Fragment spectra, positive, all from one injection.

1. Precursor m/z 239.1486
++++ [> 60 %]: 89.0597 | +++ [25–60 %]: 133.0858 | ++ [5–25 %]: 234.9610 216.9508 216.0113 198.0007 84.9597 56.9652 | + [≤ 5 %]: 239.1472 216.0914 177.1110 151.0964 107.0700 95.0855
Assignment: [M+H]+ of C10H22O6, probably pentaethylene glycol, OCCOCCOCCOCCOCCO. Class: Organooxygen compounds. Estimated probability 0.87. Eluted at 4.4 min.
Candidates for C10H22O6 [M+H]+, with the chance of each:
- pentaethylene glycol, OCCOCCOCCOCCOCCO: 87%
- something else: 13%
Peaks:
- 89.0597 = C4H9O2+ (*CCOCCO)
- 239.1472 = precursor

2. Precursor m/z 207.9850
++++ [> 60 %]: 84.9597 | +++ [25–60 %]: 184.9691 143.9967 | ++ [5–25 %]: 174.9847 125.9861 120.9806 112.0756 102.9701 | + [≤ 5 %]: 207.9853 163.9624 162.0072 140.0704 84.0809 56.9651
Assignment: Reads as inorganic or metal-containing ion. Estimated probability 0.80. Eluted at 4.4 min.

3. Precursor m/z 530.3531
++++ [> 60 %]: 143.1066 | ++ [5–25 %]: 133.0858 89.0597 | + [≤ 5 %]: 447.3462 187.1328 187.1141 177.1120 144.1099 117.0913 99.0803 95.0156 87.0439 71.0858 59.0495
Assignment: [M+NH4]+ of C24H48O11; best candidate, uncertain: CCCCCC(=O)OCCOCCOCCOCCOCCOCCOCCOCCOCCO. Estimated probability 0.68. Eluted at 4.5 min.
Candidates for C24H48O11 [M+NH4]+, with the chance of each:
- CCCCCC(=O)OCCOCCOCCOCCOCCOCCOCCOCCOCCO: 68%
- something else: 32%
Peaks:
- 89.0597 = C4H9O2+
- 143.1066 = C8H15O2+

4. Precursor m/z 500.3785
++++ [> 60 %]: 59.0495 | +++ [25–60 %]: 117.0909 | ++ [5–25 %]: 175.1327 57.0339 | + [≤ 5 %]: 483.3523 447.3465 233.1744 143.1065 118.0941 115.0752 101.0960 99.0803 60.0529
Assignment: [M+NH4]+ of C24H50O9, probably PPG (8), CC(O)COC(C)COC(C)COC(C)COC(C)COC(C)COC(C)COC(C)CO. Estimated probability 0.72. Eluted at 4.5 min.
Candidates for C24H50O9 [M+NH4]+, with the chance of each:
- PPG (8), CC(O)COC(C)COC(C)COC(C)COC(C)COC(C)COC(C)COC(C)CO: 72%
- CC(O)COC(C)COC(C)COC(C)COCC(C)OCC(C)OCC(C)OCC(C)O: 6%
- something else: 22%
Peaks:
- 57.0339 = C3H5O+
- 59.0495 = C3H7O+
- 117.0909 = C6H13O2+
- 175.1327 = C9H19O3+
- 233.1744 = C12H25O4+

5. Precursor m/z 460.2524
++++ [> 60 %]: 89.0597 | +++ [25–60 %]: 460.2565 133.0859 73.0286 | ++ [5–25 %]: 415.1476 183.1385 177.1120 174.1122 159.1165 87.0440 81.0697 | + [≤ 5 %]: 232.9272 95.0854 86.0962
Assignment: Tentative composition C22H38NO9+. A better scan would help confirm this. Estimated probability 0.61. Eluted at 4.4 min.
Peaks:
- 73.0286 = C3H5O2+
- 81.0697 = C6H9+
- 87.0440 = C4H7O2+
- 89.0597 = C4H9O2+
- 95.0854 = C7H11+
- 159.1165 = C12H15+
- 174.1122 = C8H16NO3+
- 177.1120 = C8H17O4+
- 183.1385 = C11H19O2+
- 460.2565 = precursor

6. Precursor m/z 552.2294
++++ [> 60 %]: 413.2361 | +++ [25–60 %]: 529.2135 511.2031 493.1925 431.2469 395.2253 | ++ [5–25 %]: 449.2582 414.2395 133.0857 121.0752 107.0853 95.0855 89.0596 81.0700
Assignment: Fragments with one fitting formula: 121.0752 C7H9N2+, 107.0853 C8H11+, 95.0855 C7H11+, 89.0596 C4H9O2+, 81.0700 C6H9+. Often a marker: 89.0596 (polyethylene glycol unit); isomers are possible. Formula: undetermined. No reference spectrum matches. Eluted at 4.5 min.

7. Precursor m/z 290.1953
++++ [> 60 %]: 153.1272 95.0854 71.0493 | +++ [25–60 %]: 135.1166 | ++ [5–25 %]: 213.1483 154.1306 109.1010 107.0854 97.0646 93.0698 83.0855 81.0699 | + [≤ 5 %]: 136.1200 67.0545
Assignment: C14H28NO5+; most likely C14H24O5 as [M+NH4]+. No structure assigned. Estimated probability 0.83. Eluted at 4.5 min.
Peaks:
- 67.0545 = C5H7+
- 71.0493 = C4H7O+
- 81.0699 = C6H9+
- 83.0855 = C6H11+
- 93.0698 = C7H9+ loss of C7H19NO5
- 95.0854 = C7H11+ loss of C7H17NO5
- 97.0646 = C6H9O+ loss of C8H19NO4
- 107.0854 = C8H11+ loss of C6H17NO5
- 109.1010 = C8H13+ loss of C6H15NO5
- 135.1166 = C10H15+ loss of C4H13NO5
- 153.1272 = C10H17O+ loss of C4H11NO4
- 213.1483 = C12H21O3+ loss of C2H7NO2

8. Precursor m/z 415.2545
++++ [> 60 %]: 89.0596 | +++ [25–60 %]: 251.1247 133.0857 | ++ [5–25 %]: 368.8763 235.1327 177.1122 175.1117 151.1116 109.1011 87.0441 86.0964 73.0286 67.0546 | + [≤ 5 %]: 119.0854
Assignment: [M+H]+ of C18H38O10; best candidate, uncertain: Nonaethylene glycol, OCCOCCOCCOCCOCCOCCOCCOCCOCCO. Estimated probability 0.56. Eluted at 4.5 min.
Candidates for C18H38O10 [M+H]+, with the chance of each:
- Nonaethylene glycol, OCCOCCOCCOCCOCCOCCOCCOCCOCCO: 56%
- something else: 44%
Peaks:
- 67.0546 = C5H7+
- 73.0286 = C3H5O2+
- 87.0441 = C4H7O2+
- 89.0596 = C4H9O2+
- 109.1011 = C8H13+
- 151.1116 = C10H15O+
- 175.1117 = C12H15O+
- 177.1122 = C8H17O4+

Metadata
Species: Homo sapiens
MS platform: Q Exactive
Study design: Untargeted metabolomics of stool from healthy participants, part of a study of eating behavior development.
Method: C18 RP-UHPLC, Q Exactive, positive mode
Material: stool
Clinical group: healthy
Extract: ethanol-water (9:1)
Project: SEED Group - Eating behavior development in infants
